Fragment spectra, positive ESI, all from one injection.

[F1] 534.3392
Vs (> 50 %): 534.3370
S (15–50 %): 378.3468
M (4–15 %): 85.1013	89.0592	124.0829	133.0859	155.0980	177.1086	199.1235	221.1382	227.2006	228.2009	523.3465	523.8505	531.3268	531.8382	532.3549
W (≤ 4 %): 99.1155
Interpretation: Small ions: 133.0859 C6H13O3+, 89.0592 C4H9O2+, 85.1013 C6H13+. Possible markers: 133.0859 (polyethylene glycol unit), 89.0592 (polyethylene glycol unit). Eluted at 6.0 min.

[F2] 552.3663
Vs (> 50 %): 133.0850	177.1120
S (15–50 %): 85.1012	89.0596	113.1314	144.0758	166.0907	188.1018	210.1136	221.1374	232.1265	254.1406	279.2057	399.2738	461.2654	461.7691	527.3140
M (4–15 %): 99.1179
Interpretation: Small ions: 144.0758 C5H10N3O2+, 133.0850 C6H13O3+, 113.1314 C8H17+, 89.0596 C4H9O2+, 85.1012 C6H13+. Possible markers: 133.0850 (polyethylene glycol unit), 89.0596 (polyethylene glycol unit). Eluted at 6.3 min.

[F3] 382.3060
Vs (> 50 %): 144.0759 [C5H10N3O2+]
S (15–50 %): 127.0497 [C5H7N2O2+]	382.3053 [precursor]
M (4–15 %): 145.0776	341.2166	359.2230
W (≤ 4 %): 99.0558
Interpretation: Best ion formula, uncertain: C21H40N3O3+. This scan alone may not settle the call. Confidence 0.81. Eluted at 6.0 min.

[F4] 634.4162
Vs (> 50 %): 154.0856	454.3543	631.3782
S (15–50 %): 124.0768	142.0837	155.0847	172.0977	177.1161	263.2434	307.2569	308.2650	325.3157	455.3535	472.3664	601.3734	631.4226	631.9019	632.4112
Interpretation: Small ions: 155.0847 C12H11+, 154.0856 C8H12NO2+. Eluted at 5.9 min.

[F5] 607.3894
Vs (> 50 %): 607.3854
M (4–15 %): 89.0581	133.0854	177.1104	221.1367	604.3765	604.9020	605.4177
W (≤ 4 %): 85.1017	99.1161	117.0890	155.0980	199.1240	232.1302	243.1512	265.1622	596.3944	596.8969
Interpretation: Small ions: 133.0854 C6H13O3+, 99.1161 C7H15+. Possible markers: 133.0854 (polyethylene glycol unit). Eluted at 6.2 min.

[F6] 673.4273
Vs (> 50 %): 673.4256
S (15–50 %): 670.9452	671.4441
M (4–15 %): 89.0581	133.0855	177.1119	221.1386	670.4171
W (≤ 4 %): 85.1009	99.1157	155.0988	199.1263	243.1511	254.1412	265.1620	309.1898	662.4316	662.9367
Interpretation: Small ions: 133.0855 C6H13O3+, 99.1157 C7H15+, 85.1009 C6H13+. Possible markers: 133.0855 (polyethylene glycol unit). Eluted at 6.2 min.

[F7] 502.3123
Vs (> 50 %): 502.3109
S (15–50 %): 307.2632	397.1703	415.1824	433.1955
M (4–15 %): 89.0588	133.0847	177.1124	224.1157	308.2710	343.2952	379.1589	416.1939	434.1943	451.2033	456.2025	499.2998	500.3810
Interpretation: Best ion formula, uncertain: C27H45NNaO6+. This scan alone may not settle the call. Eluted at 5.9 min.

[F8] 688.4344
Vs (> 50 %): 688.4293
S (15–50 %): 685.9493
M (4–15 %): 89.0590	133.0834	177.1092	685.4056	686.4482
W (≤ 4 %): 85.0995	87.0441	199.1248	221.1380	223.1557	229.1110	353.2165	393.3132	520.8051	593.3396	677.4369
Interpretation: Small ions: 89.0590 C4H9O2+, 87.0441 C4H7O2+. Possible markers: 89.0590 (polyethylene glycol unit). Eluted at 6.0 min.

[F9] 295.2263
Vs (> 50 %): 277.2145 [C18H29O2+]
S (15–50 %): 151.1094
M (4–15 %): 81.0357	91.0511	93.0691 [C7H9+]	95.0490 [C6H7O+]	109.1012 [C8H13+]	121.1008 [C9H13+]	123.1151	133.0984	135.1150	153.0884	165.1311	173.1282	207.1360 [C13H19O2+]	231.2088 [C17H27+]	259.2014	278.2176
Interpretation: Ion C18H31O3+, likely [M+H]+ of C18H30O3; structure open. Confidence 0.75. Eluted at 6.0 min.

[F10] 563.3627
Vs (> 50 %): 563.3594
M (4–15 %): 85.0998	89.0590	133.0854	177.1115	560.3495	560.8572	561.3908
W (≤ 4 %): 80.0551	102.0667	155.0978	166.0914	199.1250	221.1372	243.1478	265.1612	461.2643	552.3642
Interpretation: Small ions: 133.0854 C6H13O3+, 89.0590 C4H9O2+. Possible markers: 133.0854 (polyethylene glycol unit), 89.0590 (polyethylene glycol unit). Eluted at 6.2 min.

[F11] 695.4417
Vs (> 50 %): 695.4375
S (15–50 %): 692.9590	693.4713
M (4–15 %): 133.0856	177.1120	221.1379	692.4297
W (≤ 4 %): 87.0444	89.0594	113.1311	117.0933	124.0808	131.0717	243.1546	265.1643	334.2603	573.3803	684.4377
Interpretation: Small ions: 133.0856 C6H13O3+, 89.0594 C4H9O2+. Possible markers: 133.0856 (polyethylene glycol unit). Eluted at 6.2 min.

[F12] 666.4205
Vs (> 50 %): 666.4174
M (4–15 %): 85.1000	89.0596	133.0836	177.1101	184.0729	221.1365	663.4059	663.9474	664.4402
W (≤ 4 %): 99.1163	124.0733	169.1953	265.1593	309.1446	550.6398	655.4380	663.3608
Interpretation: Small ions: 99.1163 C7H15+, 89.0596 C4H9O2+, 85.1000 C6H13+. Possible markers: 89.0596 (polyethylene glycol unit). Eluted at 6.0 min.

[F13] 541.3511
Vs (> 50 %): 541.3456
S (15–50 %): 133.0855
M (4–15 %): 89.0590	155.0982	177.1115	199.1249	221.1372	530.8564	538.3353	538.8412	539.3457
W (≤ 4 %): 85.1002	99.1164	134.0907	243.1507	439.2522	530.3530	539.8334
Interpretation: Small ions: 133.0855 C6H13O3+, 99.1164 C7H15+, 89.0590 C4H9O2+, 85.1002 C6H13+. Possible markers: 133.0855 (polyethylene glycol unit), 89.0590 (polyethylene glycol unit). Eluted at 6.3 min.

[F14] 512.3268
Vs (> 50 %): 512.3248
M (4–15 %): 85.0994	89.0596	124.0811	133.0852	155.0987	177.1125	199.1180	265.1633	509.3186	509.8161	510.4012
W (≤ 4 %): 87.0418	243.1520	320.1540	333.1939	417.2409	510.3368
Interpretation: Small ions: 133.0852 C6H13O3+, 89.0596 C4H9O2+. Possible markers: 133.0852 (polyethylene glycol unit), 89.0596 (polyethylene glycol unit). Eluted at 6.0 min.

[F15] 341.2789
Vs (> 50 %): 114.0539 [C5H8NO2+]	131.0806 [C5H11N2O2+]
S (15–50 %): 341.2794 [precursor]
M (4–15 %): 132.0828
W (≤ 4 %): 95.0870
Interpretation: Ion C19H37N2O3+, likely [M+H]+ of C19H36N2O3; structure open. This scan alone may not settle the call. Confidence 0.74. Eluted at 6.0 min.

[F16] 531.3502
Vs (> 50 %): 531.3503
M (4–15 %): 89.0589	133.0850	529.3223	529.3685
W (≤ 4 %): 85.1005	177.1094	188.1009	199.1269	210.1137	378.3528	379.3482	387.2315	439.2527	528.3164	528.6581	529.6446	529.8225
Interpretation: Composition C26H52NaO9+; not identified further. Another ion of the same compound would help confirm this. Eluted at 6.1 min.

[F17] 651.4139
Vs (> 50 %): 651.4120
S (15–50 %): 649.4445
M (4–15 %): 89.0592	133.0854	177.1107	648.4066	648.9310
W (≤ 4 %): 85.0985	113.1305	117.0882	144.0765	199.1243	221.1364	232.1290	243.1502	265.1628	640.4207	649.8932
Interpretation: Small ions: 133.0854 C6H13O3+, 89.0592 C4H9O2+. Possible markers: 133.0854 (polyethylene glycol unit), 89.0592 (polyethylene glycol unit). Eluted at 6.2 min.

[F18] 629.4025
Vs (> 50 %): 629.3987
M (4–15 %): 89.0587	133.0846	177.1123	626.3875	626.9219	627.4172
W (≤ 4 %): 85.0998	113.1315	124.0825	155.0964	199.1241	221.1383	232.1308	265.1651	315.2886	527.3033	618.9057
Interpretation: Small ions: 113.1315 C8H17+, 89.0587 C4H9O2+. Possible markers: 89.0587 (polyethylene glycol unit). Eluted at 6.2 min.

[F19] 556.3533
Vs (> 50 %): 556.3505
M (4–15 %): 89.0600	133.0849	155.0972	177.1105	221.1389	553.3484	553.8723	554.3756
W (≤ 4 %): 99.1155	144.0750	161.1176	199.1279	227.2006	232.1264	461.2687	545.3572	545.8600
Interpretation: Small ions: 99.1155 C7H15+. Eluted at 6.0 min.

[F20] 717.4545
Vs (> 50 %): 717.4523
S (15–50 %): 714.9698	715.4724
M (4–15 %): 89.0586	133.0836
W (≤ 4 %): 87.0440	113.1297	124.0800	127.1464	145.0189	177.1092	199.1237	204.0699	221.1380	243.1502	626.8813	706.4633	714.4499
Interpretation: Small ions: 89.0586 C4H9O2+, 87.0440 C4H7O2+. Possible markers: 89.0586 (polyethylene glycol unit). Eluted at 6.2 min.

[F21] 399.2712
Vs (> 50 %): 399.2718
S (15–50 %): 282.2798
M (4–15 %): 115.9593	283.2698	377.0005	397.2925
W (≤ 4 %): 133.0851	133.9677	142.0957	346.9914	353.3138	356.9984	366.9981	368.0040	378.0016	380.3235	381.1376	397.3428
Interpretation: Small ions: 133.0851 C6H13O3+. Eluted at 6.2 min.

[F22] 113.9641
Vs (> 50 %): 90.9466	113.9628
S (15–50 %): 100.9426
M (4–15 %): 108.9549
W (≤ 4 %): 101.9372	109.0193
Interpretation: Likely iron adduct ion: FeC2H4NO+. Confidence 0.96. Eluted at 5.9 min.

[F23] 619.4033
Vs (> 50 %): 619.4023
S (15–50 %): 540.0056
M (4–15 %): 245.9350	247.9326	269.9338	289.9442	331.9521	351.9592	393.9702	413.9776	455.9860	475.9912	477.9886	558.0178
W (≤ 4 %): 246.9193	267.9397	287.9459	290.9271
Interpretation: Best ion formula, uncertain: C30H60NaO11+. This scan alone may not settle the call. Eluted at 6.1 min.

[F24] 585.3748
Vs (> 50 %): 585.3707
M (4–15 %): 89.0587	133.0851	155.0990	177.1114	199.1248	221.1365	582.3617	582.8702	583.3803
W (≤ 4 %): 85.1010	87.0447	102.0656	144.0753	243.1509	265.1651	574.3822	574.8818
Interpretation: Best ion formula, uncertain: C33H54NaO7+. This scan alone may not settle the call. Eluted at 6.2 min.

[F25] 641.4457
Vs (> 50 %): 227.1987 [C14H27O2+]
M (4–15 %): 89.0585 [C4H9O2+]	133.0839	177.1103 [C8H17O4+]	221.1381 [C10H21O5+]	228.2028	638.5098	639.4813	641.4468 [precursor]
W (≤ 4 %): 639.4062	639.4371
Interpretation: Best ion formula, uncertain: C32H65O12+. Another ion of the same compound would help confirm this. Confidence 0.79. Eluted at 6.1 min.
